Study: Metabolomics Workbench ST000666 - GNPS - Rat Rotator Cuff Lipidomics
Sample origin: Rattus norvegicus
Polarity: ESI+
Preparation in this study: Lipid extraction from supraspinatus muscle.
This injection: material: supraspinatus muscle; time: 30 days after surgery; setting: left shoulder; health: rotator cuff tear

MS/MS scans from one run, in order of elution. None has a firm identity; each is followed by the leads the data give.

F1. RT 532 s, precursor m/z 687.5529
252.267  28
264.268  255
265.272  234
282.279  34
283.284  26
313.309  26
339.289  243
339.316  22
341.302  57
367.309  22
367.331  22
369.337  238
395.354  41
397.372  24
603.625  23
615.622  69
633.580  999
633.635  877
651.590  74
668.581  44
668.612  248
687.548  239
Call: Ion formula C41H76NaO6+; adduct and structure open. This scan alone may not settle the call. Much of the strong signal is not assigned to this ion.

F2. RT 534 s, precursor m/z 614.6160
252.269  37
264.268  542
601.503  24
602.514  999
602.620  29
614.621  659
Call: Likely inorganic or metal-containing ion. (p = 0.80)

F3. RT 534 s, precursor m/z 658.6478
252.267  107 <C17H34N+>
264.269  999 <C18H34N+>
282.279  148 <C18H36NO+>
368.390  33
602.623  35
614.624  114 <C42H80NO+ (loss of C2H4O)>
632.634  699 <C42H82NO2+ (loss of C2H2)>
640.642  22
650.471  66
650.640  76
658.648  273 <precursor>
Call: Best ion formula, uncertain: C44H84NO2+. Class: Sphingolipids. This scan alone may not settle the call. (p = 0.84)

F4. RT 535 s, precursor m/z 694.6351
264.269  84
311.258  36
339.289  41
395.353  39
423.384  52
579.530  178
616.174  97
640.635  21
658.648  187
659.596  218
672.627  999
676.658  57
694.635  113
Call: Ion formula C43H84NO5+; adduct and structure open. Much of the strong signal is not assigned to this ion.

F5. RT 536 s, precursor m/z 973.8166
59.063  24
293.211  47 <C18H29O3+>
577.517  118
605.475  190
631.490  257
843.727  28 <C57H95O4+>
846.689  16
869.723  20 <C55H97O7+>
887.732  45 <C55H99O8+ (loss of C4H10N2)>
904.412  12
904.758  425 <C55H102NO8+ (loss of C4H7N)>
973.813  999 <precursor>
Call: Best ion formula, uncertain: C59H109N2O8+. Another ion of the same compound would help confirm this. (p = 0.54)

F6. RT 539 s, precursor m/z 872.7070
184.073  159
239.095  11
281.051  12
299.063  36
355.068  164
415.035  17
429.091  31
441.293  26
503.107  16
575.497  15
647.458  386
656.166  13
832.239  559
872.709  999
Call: Best ion formula, uncertain: C50H99NO8P+. This scan alone may not settle the call.

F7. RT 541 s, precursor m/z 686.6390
252.270  44 <C17H34N+>
264.269  485 <C18H34N+>
282.279  61 <C18H36NO+>
575.499  313
628.639  107
646.649  999
664.660  147
686.639  700 <precursor>
Call: A weak lead: Cer 43:1;O2, C43H85NO3, [M+Na]+. Another ion of the same compound would help confirm this. (p = 0.55)

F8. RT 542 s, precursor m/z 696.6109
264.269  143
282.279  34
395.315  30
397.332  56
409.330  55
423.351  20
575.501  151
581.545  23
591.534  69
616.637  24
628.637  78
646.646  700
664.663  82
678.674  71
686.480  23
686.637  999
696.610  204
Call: Ion formula C42H82NO6+; adduct and structure open. This scan alone may not settle the call. Much of the strong signal is not assigned to this ion.

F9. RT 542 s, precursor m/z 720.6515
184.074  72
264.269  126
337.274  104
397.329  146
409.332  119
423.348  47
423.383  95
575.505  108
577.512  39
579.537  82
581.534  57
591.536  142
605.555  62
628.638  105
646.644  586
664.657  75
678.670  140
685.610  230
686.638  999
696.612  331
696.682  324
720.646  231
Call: Best ion formula, uncertain: C45H86NO5+.

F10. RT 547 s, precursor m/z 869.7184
179.142  30 <C12H19O+>
277.216  80 <C18H29O2+>
575.503  240 <C37H67O4+>
587.468  36 <C37H63O5+>
589.482  187 <C37H65O5+>
613.481  246 <C39H65O5+>
615.497  42 <C39H67O5+>
811.599  11
844.714  23
861.595  18
861.676  460
866.957  10
869.721  999 <precursor>
Call: Ion formula C55H97O7+; adduct and structure open. Class: Glycerolipids. (p = 0.98)

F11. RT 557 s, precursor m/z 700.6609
252.266  24
264.268  348 <C18H34N+>
282.280  49 <C18H36NO+>
601.517  648
618.181  40
642.649  88 <C42H85NNaO+ (loss of C2H2O2)>
660.662  999
678.670  126
700.655  495 <precursor>
Call: A weak lead: Cer 44:1;O2, C44H87NO3, [M+Na]+. Another ion of the same compound would help confirm this. (p = 0.68)

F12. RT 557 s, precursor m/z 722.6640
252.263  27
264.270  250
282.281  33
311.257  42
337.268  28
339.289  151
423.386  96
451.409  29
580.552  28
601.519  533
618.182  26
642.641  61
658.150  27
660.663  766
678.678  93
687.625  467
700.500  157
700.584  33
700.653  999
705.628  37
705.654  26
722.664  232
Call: Best ion formula, uncertain: C45H88NO5+.

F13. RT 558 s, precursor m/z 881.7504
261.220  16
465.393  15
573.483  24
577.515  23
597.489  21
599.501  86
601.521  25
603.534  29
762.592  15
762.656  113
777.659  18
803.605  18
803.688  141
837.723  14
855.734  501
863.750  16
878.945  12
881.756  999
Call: Best ion formula, uncertain: C57H101O6+. This scan alone may not settle the call.

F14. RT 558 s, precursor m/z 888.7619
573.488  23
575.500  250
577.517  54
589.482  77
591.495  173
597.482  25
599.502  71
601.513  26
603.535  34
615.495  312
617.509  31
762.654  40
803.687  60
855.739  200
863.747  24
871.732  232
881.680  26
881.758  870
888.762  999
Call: Ion formula C55H102NO7+; adduct and structure open. This scan alone may not settle the call.

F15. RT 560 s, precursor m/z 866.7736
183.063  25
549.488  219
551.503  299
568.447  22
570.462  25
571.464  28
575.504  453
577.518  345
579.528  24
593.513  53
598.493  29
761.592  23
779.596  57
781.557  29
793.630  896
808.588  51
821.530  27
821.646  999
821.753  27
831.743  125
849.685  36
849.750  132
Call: Ion formula C53H104NO7+; adduct and structure open. This scan alone may not settle the call.
